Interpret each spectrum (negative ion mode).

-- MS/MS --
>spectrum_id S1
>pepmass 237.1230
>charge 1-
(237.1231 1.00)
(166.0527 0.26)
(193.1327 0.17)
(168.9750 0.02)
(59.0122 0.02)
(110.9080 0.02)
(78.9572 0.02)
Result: Tentative composition C12H17N2O3-. A better scan would help confirm this. It comes off at 16.0 min. Energy setting: 35.

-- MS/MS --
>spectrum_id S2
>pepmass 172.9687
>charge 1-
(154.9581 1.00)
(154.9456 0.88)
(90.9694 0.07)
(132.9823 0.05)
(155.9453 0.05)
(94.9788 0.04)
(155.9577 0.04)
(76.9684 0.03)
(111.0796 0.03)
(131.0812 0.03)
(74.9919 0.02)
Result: Reads as inorganic or metal-containing ion. The spectrum may be mixed. It comes off at 16.0 min. Energy setting: 35.

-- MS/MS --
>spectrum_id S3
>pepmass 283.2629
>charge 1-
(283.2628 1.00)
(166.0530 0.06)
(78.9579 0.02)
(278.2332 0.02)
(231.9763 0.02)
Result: Tentative composition C18H35O2-. It comes off at 16.0 min. Energy setting: 35.

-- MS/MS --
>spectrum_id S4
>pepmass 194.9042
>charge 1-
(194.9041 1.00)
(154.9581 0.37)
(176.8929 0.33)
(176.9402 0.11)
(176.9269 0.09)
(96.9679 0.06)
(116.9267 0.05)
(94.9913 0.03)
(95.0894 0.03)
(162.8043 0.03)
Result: Reads as inorganic or metal-containing ion. It comes off at 16.1 min. Energy setting: 35.

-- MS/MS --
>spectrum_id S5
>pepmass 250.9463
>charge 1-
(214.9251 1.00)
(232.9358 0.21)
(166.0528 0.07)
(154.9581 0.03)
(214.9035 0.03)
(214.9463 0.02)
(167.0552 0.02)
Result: Reads as inorganic or metal-containing ion. It comes off at 16.1 min. Energy setting: 35.

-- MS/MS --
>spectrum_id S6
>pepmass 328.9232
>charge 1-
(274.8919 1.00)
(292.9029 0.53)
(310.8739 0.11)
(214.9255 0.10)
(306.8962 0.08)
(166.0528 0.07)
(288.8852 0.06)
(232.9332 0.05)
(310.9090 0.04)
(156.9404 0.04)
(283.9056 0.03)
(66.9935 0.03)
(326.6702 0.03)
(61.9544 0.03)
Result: Reads as inorganic or metal-containing ion. It comes off at 16.3 min. Energy setting: 35.

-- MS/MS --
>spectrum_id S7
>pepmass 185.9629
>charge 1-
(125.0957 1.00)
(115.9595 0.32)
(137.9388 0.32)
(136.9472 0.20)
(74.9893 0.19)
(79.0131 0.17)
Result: Reads as inorganic or metal-containing ion. It comes off at 16.3 min. Energy setting: 35.

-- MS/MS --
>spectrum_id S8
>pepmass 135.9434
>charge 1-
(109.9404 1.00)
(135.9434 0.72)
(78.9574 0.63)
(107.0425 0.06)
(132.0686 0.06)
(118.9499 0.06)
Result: Reads as inorganic or metal-containing ion. It comes off at 16.3 min. Energy setting: 35.

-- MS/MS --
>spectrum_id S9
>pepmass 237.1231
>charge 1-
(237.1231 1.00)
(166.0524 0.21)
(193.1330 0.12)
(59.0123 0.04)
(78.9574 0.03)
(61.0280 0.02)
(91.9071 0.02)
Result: Tentative composition C12H17N2O3-. A better scan would help confirm this. It comes off at 16.4 min. Energy setting: 35.
Fragment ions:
- 237.1231 precursor
- 193.1330 C11H17N2O- (loss of CO2)
- 166.0524 C8H8NO3- (loss of C4H9N)

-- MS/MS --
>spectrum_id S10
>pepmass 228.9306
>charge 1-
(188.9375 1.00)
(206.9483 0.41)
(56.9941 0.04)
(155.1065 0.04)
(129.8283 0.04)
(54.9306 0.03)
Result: Reads as inorganic or metal-containing ion. It comes off at 16.4 min. Energy setting: 35.

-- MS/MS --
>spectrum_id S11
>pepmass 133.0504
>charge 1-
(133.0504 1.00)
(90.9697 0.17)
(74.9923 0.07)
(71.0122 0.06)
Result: Tentative composition C5H9O4-. A better scan would help confirm this. It comes off at 16.4 min. Energy setting: 35.

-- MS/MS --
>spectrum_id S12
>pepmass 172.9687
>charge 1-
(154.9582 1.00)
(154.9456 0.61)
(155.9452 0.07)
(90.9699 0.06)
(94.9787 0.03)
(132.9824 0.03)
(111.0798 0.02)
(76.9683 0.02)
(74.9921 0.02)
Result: Reads as inorganic or metal-containing ion. It comes off at 16.4 min. Energy setting: 35.

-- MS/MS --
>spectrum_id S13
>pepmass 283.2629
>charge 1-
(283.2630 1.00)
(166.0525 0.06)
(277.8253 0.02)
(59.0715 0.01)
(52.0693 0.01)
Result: Tentative composition C18H35O2-. It comes off at 16.4 min. Energy setting: 35.

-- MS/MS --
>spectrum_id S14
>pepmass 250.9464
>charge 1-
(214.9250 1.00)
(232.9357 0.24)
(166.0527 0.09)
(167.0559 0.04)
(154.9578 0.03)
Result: Reads as inorganic or metal-containing ion. It comes off at 16.5 min. Energy setting: 35.

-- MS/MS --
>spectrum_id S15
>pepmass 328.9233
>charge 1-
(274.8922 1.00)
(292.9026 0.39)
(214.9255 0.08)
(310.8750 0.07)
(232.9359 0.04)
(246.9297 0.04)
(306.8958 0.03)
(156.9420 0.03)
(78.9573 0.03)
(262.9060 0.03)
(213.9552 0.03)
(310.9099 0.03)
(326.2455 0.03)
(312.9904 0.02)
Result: Reads as inorganic or metal-containing ion. It comes off at 16.7 min. Energy setting: 35.

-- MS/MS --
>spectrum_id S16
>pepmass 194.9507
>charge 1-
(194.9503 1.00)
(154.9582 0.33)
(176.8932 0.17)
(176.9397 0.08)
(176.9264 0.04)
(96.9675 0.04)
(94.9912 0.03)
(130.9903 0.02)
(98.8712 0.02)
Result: Reads as inorganic or metal-containing ion. It comes off at 16.7 min. Energy setting: 35.

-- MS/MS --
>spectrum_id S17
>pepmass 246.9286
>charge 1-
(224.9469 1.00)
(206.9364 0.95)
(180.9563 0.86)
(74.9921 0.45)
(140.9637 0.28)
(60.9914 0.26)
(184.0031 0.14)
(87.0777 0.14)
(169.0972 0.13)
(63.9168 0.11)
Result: Reads as inorganic or metal-containing ion. It comes off at 16.8 min. Energy setting: 35.

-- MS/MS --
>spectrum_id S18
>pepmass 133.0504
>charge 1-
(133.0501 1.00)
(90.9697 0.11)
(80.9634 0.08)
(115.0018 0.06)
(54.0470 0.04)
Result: Tentative composition C5H9O4-. A better scan would help confirm this. It comes off at 16.8 min. Energy setting: 35.

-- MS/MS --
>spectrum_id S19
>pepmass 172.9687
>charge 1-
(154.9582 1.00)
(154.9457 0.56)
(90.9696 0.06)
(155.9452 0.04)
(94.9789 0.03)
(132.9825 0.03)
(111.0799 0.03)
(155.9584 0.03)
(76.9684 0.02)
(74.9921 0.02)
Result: Reads as inorganic or metal-containing ion. It comes off at 16.8 min. Energy setting: 35.

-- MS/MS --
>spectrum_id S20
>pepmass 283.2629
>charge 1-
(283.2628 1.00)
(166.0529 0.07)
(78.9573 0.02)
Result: Tentative composition C18H35O2-. It comes off at 16.8 min. Energy setting: 35.

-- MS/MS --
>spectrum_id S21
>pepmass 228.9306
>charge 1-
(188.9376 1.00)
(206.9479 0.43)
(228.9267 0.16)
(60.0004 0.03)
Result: Reads as inorganic or metal-containing ion. A better scan would help confirm this. It comes off at 16.9 min. Energy setting: 35.

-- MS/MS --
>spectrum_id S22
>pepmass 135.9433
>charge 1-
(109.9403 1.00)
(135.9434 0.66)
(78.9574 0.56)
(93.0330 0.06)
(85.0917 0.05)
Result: Reads as inorganic or metal-containing ion. A better scan would help confirm this. It comes off at 16.9 min. Energy setting: 35.

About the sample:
Source: Mus musculus
Mass spectrometer: Thermo Q Exactive Orbitrap
Genotype: wild type dam
Time: embryonic day 15
Health: normal pregnancy (euglycemic)
Material: fetal brain
Treatment: 13C-glucose infusion of dam for 3 hours
Title: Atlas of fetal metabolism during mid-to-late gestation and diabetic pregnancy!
